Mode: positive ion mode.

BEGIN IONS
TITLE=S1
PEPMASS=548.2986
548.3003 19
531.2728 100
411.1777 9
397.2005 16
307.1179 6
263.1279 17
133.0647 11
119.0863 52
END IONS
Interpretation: C33H42NO6+; most likely C33H38O6 as [M+NH4]+. No structure assigned. (p = 0.90). RT = 138 s.
Peak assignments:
  548.3003 C33H42NO6+ (precursor)
  531.2728 C33H39O6+ (NH3 lost)
  397.2005 C24H29O5+ (C9H13NO lost)
  307.1179 C16H19O6+
  263.1279 C15H19O4+
  133.0647 C9H9O+
  119.0863 C9H11+

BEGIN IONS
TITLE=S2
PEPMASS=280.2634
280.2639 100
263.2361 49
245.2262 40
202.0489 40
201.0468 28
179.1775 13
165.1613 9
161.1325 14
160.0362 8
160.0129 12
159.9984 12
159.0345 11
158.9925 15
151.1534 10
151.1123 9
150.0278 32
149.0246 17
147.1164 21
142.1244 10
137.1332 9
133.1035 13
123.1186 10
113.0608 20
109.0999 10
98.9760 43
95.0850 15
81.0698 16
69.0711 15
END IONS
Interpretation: Tentative composition C18H34NO+. RT = 129 s

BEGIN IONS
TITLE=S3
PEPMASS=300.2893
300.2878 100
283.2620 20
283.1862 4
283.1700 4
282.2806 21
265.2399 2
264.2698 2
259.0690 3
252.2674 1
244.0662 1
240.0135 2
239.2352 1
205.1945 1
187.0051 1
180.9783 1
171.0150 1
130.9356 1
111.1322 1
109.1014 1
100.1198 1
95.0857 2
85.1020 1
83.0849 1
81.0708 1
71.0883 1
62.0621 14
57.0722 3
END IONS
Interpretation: [M+H]+ of C18H37NO2; a weak lead is Palmitoylethanolamide, CCCCCCCCCCCCCCCC(=O)NCCO or something close to it. (p = 0.51). RT = 144 s.
Peak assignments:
  300.2878 C18H38NO2+ (precursor)
  283.2620 C18H35O2+ (NH3 lost)
  282.2806 C18H36NO+ (H2O lost)
  264.2698 C18H34N+ (2 H2O lost)
  252.2674 C17H34N+ (CH4O2 lost)
  109.1014 C8H13+ (C10H25NO2 lost)
  95.0857 C7H11+
  85.1020 C6H13+
  81.0708 C6H9+
Possible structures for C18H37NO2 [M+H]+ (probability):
  Palmitoylethanolamide, CCCCCCCCCCCCCCCC(=O)NCCO 0.51
  other 0.49

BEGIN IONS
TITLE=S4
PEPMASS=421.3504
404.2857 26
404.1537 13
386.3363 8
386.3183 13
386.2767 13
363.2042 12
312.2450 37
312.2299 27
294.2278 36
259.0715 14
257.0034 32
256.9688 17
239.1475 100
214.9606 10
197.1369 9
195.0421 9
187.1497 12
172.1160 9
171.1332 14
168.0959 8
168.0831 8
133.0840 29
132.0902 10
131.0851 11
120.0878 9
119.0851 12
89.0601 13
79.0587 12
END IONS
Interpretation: Tentative composition C23H49O6+. This scan alone may not settle the call. RT = 131 s

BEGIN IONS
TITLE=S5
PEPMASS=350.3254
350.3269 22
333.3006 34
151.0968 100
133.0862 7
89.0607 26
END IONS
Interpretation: [M+NH4]+ of C19H40O4; a weak lead is 2-[2-(2-tridecoxyethoxy)ethoxy]ethanol, CCCCCCCCCCCCCOCCOCCOCCO or something close to it. Class: Organooxygen compounds. (p = 0.51). RT = 142 s.
Peak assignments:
  350.3269 C19H44NO4+ (precursor)
  333.3006 C19H41O4+ (NH3 lost)
  151.0968 C6H15O4+ (C13H29N lost)
Possible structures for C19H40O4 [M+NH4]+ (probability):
  2-[2-(2-tridecoxyethoxy)ethoxy]ethanol, CCCCCCCCCCCCCOCCOCCOCCO 0.51
  other 0.49

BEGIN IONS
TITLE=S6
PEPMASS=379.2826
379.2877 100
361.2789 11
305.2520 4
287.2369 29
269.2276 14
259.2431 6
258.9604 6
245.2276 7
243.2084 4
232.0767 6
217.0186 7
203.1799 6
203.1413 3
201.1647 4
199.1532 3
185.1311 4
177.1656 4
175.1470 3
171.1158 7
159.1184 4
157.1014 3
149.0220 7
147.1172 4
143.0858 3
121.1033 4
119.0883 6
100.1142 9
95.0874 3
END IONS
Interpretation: The ion is C23H39O4+. This scan alone may not settle the call. RT = 134 s

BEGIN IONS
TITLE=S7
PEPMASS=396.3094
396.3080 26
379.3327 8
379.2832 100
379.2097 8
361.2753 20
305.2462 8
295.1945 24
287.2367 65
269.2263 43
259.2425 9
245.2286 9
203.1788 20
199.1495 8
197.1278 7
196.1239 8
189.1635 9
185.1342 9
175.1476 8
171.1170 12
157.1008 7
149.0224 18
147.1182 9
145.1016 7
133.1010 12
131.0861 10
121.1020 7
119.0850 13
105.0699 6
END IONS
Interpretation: A weak lead: MG 20:4, C23H38O4, [M+NH4]+. (p = 0.65). RT = 134 s.
Peak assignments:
  396.3080 C23H42NO4+ (precursor)
  379.2832 C23H39O4+ (NH3 lost)
  361.2753 C23H37O3+ (H2O + NH3 lost)
  305.2462 C20H33O2+ (C3H9NO2 lost)
  287.2367 C20H31O+ (C3H11NO3 lost)
  269.2263 C20H29+ (C3H13NO4 lost)
  259.2425 C19H31+ (C4H11NO4 lost)
  245.2286 C18H29+ (C5H13NO4 lost)
  203.1788 C15H23+ (C8H19NO4 lost)
  199.1495 C15H19+ (C8H23NO4 lost)
  189.1635 C14H21+
  175.1476 C13H19+
  171.1170 C13H15+
  157.1008 C12H13+
  147.1182 C11H15+
  145.1016 C11H13+
  133.1010 C10H13+
  131.0861 C10H11+
  121.1020 C9H13+
  119.0850 C9H11+
  105.0699 C8H9+

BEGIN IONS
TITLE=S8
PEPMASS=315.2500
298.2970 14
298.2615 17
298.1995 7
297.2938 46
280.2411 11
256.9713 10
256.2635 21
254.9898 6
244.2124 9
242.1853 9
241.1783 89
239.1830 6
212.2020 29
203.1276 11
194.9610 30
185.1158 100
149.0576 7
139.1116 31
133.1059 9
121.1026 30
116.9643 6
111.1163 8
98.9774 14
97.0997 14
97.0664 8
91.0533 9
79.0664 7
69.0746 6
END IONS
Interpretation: Tentative composition C18H35O4+. This scan alone may not settle the call. RT = 147 s

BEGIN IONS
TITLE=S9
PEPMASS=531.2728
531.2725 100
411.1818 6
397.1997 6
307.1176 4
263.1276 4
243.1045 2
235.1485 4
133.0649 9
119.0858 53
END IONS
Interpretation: Tentative composition C33H39O6+. Another ion of the same compound would help confirm this. (p = 0.57). RT = 130 s.
Peak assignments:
  531.2725 C33H39O6+ (precursor)
  411.1818 C24H27O6+ (C9H12 lost)
  397.1997 C24H29O5+ (C9H10O lost)
  307.1176 C16H19O6+
  263.1276 C15H19O4+
  235.1485 C18H19+
  133.0649 C9H9O+
  119.0858 C9H11+

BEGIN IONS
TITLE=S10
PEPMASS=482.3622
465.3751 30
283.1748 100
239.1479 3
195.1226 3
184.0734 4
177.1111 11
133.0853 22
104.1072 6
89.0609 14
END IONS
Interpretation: Tentative composition C24H53NO6P+. RT = 125 s

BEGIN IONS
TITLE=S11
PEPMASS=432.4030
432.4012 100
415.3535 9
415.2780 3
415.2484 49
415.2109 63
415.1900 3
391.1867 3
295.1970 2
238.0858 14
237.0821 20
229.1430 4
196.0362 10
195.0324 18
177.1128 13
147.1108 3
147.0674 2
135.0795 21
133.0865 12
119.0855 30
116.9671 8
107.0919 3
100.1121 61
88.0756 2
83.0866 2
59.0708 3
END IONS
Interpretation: Low-mass fragments fit 119.0855 C9H11+, 100.1121 C6H14N+. Formula: undetermined. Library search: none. RT = 145 s

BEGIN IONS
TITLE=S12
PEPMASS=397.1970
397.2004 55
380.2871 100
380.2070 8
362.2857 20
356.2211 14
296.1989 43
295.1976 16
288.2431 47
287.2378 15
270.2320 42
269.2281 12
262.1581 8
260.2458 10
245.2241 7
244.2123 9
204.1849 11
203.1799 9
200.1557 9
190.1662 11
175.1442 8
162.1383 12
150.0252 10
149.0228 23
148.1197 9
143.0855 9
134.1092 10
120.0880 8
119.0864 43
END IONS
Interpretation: Low-mass fragments fit 143.0855 C11H11+, 119.0864 C9H11+. Formula: undetermined. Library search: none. RT = 137 s

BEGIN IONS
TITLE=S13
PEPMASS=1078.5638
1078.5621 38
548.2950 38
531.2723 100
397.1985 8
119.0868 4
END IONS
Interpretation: Tentative composition C66H80NO12+. Another ion of the same compound would help confirm this. Some main peaks are unassigned, so the spectrum may be mixed. RT = 139 s

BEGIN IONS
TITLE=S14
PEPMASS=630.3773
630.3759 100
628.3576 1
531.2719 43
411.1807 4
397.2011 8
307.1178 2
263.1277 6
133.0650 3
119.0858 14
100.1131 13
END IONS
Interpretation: Low-mass fragments fit 119.0858 C9H11+, 100.1131 C6H14N+. Tentative formulas, best first: C39H52NO6+, score 0.29; C32H57NO9P+, score 0.10. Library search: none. RT = 131 s

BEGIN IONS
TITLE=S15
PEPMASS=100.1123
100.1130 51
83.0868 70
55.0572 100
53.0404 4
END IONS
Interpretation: The ion is C6H14N+. RT = 147 s

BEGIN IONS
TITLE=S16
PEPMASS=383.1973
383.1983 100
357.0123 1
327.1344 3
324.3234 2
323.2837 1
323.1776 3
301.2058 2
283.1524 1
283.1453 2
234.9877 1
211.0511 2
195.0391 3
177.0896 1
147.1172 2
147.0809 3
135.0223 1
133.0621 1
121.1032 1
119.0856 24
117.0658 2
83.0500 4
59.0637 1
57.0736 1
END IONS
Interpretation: Mass differences fit C2H4O2 to 323.1776. Low-mass fragments fit 147.1172 C11H15+, 119.0856 C9H11+, 117.0658 C4H9N2O2+, 83.0500 C5H7O+. Formula: undetermined. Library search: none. RT = 143 s

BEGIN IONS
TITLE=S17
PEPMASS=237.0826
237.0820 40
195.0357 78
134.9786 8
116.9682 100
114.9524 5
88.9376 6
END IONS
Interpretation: Likely calcium adduct ion: CaC8H21O3S+. (p = 0.93). RT = 147 s

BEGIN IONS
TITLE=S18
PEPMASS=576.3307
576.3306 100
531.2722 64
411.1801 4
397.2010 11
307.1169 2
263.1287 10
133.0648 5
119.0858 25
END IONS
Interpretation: Low-mass fragments fit 119.0858 C9H11+. Tentative formulas, best first: C35H46NO6+, score 0.37; C28H51NO9P+, score 0.12. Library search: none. RT = 132 s

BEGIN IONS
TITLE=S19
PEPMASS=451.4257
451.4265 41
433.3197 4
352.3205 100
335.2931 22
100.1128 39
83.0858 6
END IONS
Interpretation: Tentative formulas, best first: C28H55N2O2+, score 0.70. If C28H55N2O2+: fragments: 352.3205 C22H42NO2+, 335.2931 C22H39O2+, 100.1128 C6H14N+, 83.0858 C6H11+. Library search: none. RT = 129 s

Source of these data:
Sample origin: Mus musculus
Treatment: high-fat diet (54% kcal lard)
Genotype: db/+ heterozygote
Method: QTOF positive mode
Time: 36 weeks of age
Material: sciatic nerve
Strain: BL6 (C57BL/6J)
Data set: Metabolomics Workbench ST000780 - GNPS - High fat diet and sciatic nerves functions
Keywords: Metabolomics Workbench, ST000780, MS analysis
